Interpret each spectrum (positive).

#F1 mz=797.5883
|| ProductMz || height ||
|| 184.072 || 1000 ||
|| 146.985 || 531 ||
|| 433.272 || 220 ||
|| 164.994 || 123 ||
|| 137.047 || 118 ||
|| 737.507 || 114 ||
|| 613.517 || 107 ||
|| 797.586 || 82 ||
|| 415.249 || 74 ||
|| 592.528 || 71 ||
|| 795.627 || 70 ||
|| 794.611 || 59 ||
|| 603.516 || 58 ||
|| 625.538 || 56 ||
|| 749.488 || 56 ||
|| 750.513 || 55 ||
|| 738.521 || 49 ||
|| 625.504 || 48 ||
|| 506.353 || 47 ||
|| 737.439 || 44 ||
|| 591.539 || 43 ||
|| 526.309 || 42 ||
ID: Ion formula probably C45H83NO8P+. RT = 11.7 min

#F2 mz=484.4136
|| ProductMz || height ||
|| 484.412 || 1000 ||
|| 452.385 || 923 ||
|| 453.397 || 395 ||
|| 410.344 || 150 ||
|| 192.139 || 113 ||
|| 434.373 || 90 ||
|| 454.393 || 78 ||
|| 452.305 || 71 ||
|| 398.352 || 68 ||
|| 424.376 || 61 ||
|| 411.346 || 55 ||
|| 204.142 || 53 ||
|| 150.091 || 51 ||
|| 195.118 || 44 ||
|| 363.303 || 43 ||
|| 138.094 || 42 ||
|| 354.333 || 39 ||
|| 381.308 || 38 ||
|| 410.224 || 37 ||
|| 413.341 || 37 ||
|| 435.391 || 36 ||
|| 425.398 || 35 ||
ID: Neutral losses: CH4O to 452.385. Formula candidates: C32H54NO2+ 0.72. If right, neutral C32H53NO2, [M+H]+. Under C32H54NO2+: fragment formulas: 452.385 C31H50NO+, 410.344 C28H44NO+, 354.333 C22H44NO2+, 195.118 C15H15+, 192.139 C12H18NO+, 150.091 C9H12NO+. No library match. RT = 10.2 min

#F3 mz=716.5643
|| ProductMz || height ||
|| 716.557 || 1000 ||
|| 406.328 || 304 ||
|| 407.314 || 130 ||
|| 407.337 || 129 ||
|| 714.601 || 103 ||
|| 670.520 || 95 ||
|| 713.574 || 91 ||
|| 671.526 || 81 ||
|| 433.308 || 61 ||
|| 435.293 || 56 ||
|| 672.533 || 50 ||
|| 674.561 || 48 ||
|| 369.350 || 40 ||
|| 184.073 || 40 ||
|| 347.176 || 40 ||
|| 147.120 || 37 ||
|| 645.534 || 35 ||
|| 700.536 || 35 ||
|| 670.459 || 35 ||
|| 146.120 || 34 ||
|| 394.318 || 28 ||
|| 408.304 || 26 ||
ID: Neutral losses: C2H6O to 670.520. Formula: undetermined. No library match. RT = 10.5 min

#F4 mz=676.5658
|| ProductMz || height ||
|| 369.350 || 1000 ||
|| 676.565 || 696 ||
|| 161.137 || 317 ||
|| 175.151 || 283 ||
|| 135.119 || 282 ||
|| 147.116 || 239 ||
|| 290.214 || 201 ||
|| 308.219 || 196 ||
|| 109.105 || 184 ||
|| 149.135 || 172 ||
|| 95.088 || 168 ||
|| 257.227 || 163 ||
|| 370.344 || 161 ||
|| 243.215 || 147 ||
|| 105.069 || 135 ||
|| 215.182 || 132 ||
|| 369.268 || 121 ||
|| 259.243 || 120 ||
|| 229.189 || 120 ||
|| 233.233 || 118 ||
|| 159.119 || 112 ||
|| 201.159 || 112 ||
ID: Ion formula probably C45H74NO3+. RT = 11.1 min

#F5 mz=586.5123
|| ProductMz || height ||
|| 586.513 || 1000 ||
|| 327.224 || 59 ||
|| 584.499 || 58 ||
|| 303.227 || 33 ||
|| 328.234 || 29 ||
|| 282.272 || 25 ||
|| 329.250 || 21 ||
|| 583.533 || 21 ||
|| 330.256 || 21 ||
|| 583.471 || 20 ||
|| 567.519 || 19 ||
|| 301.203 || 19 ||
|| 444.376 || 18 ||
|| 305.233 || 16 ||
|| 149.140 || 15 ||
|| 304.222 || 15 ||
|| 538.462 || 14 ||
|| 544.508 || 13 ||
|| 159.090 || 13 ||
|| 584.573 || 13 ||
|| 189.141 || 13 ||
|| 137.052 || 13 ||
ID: By mass alone: 149.140 C5H17N4O+. Formula: undetermined. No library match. RT = 10.2 min

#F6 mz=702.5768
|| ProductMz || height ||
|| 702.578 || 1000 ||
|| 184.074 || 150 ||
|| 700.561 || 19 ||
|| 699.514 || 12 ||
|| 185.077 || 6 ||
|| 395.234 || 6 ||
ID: Ion formula probably C40H81NO6P+. RT = 9.4 min

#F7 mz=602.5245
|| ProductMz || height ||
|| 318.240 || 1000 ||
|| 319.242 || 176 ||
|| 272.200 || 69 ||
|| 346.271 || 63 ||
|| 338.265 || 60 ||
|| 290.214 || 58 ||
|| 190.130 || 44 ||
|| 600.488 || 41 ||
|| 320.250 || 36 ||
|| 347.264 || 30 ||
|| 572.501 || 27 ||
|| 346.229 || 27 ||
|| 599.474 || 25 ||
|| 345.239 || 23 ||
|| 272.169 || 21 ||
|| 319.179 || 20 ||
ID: Formula candidates: C37H68N3O3+ 0.16. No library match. RT = 10.2 min

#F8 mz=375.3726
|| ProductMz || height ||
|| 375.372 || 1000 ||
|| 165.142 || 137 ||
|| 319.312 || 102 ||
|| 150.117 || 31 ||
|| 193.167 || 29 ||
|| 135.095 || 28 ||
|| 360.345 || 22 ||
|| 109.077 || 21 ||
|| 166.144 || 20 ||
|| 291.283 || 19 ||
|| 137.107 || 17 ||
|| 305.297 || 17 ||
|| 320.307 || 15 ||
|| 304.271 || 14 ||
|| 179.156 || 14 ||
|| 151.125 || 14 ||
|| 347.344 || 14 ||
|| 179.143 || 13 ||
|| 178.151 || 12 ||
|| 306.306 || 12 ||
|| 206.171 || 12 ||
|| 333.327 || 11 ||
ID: Neutral losses: C4H8 to 319.312. By mass alone: 137.107 C8H13N2+, 109.077 C6H9N2+. Formula: undetermined. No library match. RT = 9.8 min

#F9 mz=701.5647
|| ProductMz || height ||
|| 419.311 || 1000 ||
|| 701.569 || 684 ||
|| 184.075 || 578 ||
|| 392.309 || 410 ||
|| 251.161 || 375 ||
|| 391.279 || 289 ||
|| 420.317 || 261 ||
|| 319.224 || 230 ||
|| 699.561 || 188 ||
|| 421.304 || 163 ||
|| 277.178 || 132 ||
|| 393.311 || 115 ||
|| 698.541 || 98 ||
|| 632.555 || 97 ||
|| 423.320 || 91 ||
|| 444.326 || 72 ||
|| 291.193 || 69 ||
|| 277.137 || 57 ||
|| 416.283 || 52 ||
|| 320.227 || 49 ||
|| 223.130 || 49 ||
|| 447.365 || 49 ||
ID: Formula candidates: C39H77N2O8+ 0.11. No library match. RT = 10.3 min

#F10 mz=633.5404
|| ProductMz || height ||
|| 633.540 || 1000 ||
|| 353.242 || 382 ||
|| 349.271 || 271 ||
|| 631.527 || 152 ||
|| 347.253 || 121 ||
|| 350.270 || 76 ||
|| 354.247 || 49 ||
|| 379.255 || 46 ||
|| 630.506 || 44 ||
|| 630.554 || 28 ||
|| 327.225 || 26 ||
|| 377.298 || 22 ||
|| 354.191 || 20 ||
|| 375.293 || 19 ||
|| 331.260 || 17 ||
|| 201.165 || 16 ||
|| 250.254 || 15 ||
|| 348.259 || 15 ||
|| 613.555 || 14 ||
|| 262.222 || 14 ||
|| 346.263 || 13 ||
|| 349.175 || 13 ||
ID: Formula candidates: C35H73N2O7+ 0.10. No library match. RT = 10.4 min

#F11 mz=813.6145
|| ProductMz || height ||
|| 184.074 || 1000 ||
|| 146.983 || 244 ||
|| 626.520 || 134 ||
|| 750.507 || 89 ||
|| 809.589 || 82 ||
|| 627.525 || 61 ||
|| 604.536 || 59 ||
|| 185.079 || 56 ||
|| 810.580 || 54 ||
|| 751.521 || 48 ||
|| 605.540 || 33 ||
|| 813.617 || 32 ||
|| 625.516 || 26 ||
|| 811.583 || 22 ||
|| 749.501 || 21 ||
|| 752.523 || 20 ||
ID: Ion formula probably C45H86N2O8P+. This ion alone may not settle the call. RT = 11.3 min.
Peak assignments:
813.617: C45H86N2O8P+ precursor
146.983: C4H4O4P+

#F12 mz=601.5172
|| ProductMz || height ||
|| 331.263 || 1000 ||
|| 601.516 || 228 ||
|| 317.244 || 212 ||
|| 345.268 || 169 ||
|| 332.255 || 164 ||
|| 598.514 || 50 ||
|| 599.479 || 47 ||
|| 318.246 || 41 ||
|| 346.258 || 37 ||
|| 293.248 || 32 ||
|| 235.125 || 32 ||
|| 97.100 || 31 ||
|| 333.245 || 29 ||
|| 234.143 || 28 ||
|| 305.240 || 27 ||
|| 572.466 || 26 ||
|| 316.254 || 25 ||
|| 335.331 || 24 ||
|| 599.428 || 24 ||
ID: Ion formula probably C39H69O4+. RT = 11.4 min.
Chance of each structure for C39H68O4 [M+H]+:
9-heptadecanoyloxydocosa-10,13,16,19-tetraenoic acid, CCC=CCC=CCC=CCC=CC(CCCCCCCC(=O)O)OC(=O)CCCCCCCCCCCCCCCC 10%
something else 90%
Peak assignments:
601.516: C39H69O4+ precursor
331.263: C22H35O2+
317.244: C21H33O2+

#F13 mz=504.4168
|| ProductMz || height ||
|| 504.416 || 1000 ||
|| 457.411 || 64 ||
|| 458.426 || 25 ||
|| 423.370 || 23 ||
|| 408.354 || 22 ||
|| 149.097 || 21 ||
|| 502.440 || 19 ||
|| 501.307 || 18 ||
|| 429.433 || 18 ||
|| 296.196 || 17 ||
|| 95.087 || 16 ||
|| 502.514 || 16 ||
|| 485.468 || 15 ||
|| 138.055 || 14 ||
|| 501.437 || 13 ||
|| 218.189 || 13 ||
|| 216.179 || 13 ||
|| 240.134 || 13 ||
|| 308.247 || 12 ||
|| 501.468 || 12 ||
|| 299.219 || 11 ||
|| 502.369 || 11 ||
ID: Formula candidates: C28H59NO4P+ 0.66. If right, neutral C28H58NO4P, [M+H]+. Under C28H59NO4P+: fragment formulas: 296.196 C13H31NO4P+, 240.134 C9H23NO4P+, 218.189 C15H24N+, 149.097 C10H13O+, 95.087 C7H11+. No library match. RT = 10.0 min

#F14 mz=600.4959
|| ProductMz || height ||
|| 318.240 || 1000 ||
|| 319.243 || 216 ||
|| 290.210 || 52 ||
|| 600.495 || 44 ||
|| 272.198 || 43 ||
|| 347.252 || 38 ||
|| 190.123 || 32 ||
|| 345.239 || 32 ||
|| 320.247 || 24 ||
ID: Ion formula probably C38H66NO4+. RT = 9.7 min.
Peak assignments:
600.495: C38H66NO4+ precursor
318.240: C20H32NO2+
290.210: C18H28NO2+

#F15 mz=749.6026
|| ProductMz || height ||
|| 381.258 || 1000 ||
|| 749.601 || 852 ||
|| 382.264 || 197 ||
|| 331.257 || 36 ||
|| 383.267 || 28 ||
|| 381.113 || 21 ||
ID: Formula candidates: C42H86O8P+ 0.64; C44H81N2O7+ 0.12. If right, neutral C42H85O8P, [M+H]+. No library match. RT = 12.0 min

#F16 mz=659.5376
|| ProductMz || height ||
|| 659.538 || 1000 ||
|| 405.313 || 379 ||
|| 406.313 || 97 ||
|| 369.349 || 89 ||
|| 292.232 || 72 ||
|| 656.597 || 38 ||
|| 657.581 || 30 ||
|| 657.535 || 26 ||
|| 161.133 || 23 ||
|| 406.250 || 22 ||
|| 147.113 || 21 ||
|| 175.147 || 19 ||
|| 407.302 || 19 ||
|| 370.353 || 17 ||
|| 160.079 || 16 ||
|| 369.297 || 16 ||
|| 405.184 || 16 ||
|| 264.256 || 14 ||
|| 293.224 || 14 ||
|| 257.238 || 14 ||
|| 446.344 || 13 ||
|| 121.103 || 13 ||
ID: Formula candidates: C37H75N2O5S+ 0.12. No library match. RT = 11.4 min

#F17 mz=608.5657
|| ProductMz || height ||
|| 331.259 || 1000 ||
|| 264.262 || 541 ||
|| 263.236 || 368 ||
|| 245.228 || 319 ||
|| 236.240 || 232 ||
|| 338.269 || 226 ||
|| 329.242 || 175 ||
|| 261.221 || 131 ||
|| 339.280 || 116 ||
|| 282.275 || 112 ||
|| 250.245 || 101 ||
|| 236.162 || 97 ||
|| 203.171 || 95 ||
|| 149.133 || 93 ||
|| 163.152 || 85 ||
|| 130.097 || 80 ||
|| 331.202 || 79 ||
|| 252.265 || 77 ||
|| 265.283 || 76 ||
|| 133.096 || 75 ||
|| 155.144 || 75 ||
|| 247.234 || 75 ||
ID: By mass alone: 149.133 C11H17+, 133.096 C5H13N2O2+. Formula: undetermined. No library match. RT = 11.1 min

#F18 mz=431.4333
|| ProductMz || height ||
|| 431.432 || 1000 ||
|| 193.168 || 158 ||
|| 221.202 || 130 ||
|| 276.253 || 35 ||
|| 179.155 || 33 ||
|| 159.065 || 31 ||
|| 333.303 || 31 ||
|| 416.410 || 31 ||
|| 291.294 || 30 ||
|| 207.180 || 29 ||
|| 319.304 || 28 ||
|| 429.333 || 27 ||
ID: Formula candidates: C29H55N2+ 0.42. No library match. RT = 11.3 min

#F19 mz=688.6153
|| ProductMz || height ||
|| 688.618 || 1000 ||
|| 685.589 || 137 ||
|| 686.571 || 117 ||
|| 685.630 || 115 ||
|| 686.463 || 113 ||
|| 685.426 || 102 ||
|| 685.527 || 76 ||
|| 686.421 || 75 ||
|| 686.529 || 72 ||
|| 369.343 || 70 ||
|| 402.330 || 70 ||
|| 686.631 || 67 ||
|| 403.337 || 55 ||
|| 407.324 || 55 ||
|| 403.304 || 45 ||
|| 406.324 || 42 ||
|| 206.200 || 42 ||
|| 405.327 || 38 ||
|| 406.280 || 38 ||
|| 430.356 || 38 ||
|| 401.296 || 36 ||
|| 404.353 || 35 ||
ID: Ion formula probably C42H83NNaO4+. This ion alone may not settle the call. RT = 12.0 min

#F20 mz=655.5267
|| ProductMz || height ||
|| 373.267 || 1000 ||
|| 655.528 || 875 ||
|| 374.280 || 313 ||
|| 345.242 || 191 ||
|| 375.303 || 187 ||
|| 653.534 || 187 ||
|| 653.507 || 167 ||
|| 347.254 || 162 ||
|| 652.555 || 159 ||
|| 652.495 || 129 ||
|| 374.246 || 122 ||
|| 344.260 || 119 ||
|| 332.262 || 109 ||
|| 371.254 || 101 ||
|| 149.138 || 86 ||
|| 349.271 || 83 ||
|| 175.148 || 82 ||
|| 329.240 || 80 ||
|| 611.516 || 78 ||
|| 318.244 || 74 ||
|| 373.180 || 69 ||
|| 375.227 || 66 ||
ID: By mass alone: 149.138 C5H17N4O+. Formula: undetermined. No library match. RT = 10.3 min

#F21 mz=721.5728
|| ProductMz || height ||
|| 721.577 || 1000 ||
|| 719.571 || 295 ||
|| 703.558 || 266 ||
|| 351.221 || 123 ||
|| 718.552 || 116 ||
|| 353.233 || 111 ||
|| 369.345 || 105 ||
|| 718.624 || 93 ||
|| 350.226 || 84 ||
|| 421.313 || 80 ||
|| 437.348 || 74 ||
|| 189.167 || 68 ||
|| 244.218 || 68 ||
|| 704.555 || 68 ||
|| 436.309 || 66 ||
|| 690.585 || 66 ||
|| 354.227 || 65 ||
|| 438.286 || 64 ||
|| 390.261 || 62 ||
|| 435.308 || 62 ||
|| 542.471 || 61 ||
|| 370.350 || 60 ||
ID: Neutral losses: H2O to 703.558. Formula: undetermined. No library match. RT = 11.6 min

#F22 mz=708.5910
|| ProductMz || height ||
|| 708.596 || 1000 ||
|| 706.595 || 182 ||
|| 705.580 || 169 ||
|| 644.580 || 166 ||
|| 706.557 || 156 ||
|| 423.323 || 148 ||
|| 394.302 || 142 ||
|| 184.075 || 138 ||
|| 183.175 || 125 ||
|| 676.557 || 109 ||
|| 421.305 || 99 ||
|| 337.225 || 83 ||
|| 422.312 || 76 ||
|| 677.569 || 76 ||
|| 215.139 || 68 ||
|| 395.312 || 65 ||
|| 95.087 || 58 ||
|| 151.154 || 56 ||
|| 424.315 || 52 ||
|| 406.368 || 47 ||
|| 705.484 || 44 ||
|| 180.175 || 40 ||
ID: Neutral losses: CH2O2 + H2O to 644.580. By mass alone: 95.087 C7H11+. Formula: undetermined. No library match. RT = 11.5 min

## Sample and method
Source given for the study: animalia
Acquired on: maXis
Preparation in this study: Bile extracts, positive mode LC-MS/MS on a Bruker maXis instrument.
Method: positive mode LC-MS/MS, maXis
Material: bile
Study: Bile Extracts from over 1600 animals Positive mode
Keywords: Bile Acids, Animals, Bile Salts
